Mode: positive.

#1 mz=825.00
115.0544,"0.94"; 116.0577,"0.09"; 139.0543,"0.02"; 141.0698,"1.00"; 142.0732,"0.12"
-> Fragments with one fitting formula: 141.0698 C11H9+, 115.0544 C9H7+. RT 6.6 min.

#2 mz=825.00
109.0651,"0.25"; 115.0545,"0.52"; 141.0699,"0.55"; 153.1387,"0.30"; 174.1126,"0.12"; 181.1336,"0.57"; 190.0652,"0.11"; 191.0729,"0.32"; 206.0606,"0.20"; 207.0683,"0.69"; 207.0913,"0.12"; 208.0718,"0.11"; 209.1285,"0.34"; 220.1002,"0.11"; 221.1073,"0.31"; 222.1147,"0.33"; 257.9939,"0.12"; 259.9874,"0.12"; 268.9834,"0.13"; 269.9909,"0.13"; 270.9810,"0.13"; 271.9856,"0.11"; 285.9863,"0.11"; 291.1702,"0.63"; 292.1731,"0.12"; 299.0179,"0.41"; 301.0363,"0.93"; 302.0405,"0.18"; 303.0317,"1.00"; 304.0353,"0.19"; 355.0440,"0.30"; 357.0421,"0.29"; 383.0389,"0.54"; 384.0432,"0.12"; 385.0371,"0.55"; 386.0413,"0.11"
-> Fragments with one fitting formula: 174.1126 C8H16NO3+, 153.1387 C9H17N2+, 141.0699 C11H9+, 115.0545 C9H7+, 109.0651 C7H9O+. RT 6.6 min.

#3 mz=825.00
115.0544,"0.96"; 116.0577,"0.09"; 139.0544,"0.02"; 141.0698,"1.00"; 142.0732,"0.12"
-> Fragments with one fitting formula: 141.0698 C11H9+, 115.0544 C9H7+. RT 6.6 min.

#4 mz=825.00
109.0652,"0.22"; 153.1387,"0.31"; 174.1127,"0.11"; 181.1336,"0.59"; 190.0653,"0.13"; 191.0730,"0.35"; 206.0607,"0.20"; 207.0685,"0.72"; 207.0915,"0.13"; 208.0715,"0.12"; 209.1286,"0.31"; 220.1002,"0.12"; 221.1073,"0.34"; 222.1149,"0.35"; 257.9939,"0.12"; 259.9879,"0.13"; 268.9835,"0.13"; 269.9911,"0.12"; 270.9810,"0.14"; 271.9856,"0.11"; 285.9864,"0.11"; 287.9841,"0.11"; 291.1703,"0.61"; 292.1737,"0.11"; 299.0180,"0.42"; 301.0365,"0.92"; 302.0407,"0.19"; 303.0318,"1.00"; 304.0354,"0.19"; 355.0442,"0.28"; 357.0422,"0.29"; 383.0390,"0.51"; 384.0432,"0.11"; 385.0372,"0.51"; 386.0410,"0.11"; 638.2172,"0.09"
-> Fragments with one fitting formula: 174.1127 C8H16NO3+, 153.1387 C9H17N2+, 109.0652 C7H9O+. RT 6.6 min.

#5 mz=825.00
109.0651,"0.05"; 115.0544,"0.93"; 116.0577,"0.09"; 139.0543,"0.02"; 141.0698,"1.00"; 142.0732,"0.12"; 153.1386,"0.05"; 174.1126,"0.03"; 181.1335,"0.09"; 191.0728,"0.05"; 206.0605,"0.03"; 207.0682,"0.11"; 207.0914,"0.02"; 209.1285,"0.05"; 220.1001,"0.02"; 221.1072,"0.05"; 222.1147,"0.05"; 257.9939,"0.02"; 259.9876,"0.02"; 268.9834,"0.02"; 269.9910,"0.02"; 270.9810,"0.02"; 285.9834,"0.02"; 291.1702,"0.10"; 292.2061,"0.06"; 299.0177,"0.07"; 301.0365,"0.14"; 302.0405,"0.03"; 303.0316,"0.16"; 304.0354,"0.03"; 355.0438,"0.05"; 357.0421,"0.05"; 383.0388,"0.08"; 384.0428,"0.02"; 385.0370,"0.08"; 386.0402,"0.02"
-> Fragments with one fitting formula: 141.0698 C11H9+, 115.0544 C9H7+, 109.0651 C7H9O+. RT 6.6 min.

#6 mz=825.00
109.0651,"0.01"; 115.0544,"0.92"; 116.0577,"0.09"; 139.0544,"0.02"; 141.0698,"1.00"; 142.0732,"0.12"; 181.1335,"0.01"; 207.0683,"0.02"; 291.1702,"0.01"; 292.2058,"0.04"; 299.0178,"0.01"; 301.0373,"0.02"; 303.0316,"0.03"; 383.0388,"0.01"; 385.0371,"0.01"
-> Fragments with one fitting formula: 141.0698 C11H9+, 115.0544 C9H7+. RT 6.6 min.

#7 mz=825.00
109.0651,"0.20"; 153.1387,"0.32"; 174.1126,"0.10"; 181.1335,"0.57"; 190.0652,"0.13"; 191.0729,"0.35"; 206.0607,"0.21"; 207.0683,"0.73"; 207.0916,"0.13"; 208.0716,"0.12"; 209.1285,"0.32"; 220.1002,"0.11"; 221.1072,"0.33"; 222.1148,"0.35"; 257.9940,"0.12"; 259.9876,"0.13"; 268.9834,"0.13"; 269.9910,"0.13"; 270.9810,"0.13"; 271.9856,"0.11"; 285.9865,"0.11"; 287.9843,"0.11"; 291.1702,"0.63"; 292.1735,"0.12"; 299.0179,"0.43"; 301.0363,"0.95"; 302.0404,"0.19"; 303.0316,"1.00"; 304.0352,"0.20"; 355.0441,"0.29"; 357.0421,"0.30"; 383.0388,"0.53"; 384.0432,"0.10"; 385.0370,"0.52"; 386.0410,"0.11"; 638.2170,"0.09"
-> Fragments with one fitting formula: 174.1126 C8H16NO3+, 153.1387 C9H17N2+, 109.0651 C7H9O+. RT 6.6 min.

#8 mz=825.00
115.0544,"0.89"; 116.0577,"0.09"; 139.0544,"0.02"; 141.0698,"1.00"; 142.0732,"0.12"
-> Fragments with one fitting formula: 141.0698 C11H9+, 115.0544 C9H7+. RT 6.6 min.

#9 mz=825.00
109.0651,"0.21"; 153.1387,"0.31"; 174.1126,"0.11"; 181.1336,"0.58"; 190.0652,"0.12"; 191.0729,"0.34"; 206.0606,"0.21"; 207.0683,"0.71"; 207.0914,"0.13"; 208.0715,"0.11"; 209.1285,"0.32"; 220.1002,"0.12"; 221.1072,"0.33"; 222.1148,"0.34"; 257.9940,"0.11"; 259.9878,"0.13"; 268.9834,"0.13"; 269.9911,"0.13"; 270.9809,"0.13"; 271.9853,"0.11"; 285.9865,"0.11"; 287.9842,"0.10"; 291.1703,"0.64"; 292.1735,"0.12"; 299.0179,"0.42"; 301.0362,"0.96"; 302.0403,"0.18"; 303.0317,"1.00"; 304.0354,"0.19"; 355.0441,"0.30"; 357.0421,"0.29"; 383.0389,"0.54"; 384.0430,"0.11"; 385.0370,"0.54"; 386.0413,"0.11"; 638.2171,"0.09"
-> Fragments with one fitting formula: 174.1126 C8H16NO3+, 153.1387 C9H17N2+, 109.0651 C7H9O+. RT 6.6 min.

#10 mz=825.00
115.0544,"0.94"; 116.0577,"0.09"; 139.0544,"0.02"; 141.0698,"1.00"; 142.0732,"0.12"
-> Fragments with one fitting formula: 141.0698 C11H9+, 115.0544 C9H7+. RT 6.6 min.

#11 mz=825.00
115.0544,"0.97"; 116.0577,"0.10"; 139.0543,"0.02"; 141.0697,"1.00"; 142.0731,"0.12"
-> Fragments with one fitting formula: 141.0697 C11H9+, 115.0544 C9H7+. RT 6.6 min.

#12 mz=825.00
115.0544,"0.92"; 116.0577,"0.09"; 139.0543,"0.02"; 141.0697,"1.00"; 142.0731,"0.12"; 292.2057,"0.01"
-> Fragments with one fitting formula: 141.0697 C11H9+, 115.0544 C9H7+. RT 6.6 min.

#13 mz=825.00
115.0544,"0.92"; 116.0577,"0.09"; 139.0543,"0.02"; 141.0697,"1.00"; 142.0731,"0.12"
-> Fragments with one fitting formula: 141.0697 C11H9+, 115.0544 C9H7+. RT 6.6 min.

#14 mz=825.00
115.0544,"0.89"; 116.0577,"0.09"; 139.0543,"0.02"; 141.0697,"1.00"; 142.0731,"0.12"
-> Fragments with one fitting formula: 141.0697 C11H9+, 115.0544 C9H7+. RT 6.6 min.

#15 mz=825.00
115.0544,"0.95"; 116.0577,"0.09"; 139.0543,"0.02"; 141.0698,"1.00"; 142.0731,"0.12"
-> Fragments with one fitting formula: 141.0698 C11H9+, 115.0544 C9H7+. RT 6.6 min.

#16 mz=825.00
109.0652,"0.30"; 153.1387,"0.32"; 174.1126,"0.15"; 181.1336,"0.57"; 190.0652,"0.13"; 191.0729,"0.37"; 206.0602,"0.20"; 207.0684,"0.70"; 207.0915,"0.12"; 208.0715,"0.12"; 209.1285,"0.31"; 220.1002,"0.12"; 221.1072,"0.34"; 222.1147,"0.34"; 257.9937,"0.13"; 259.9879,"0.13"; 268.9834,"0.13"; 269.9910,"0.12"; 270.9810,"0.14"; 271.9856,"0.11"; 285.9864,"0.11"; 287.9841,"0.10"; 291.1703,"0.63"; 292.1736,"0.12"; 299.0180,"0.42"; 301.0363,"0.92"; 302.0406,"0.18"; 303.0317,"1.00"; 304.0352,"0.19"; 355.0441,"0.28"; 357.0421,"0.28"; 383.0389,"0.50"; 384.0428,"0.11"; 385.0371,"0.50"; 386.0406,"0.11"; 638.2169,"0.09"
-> Fragments with one fitting formula: 174.1126 C8H16NO3+, 153.1387 C9H17N2+, 109.0652 C7H9O+. RT 6.6 min.

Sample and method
Mass spectrometer: Q Exactive HF
Preparation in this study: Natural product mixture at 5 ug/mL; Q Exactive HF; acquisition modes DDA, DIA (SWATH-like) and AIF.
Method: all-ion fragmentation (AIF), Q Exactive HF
Run type: standard
Material: mixture of natural product standards
Dose: 5 ug/mL
Title: DDA, DIA and AIF comparison of a mixture of Natural Products.
Keywords: DDA MS/MS, DIA, AIF, Natural Products
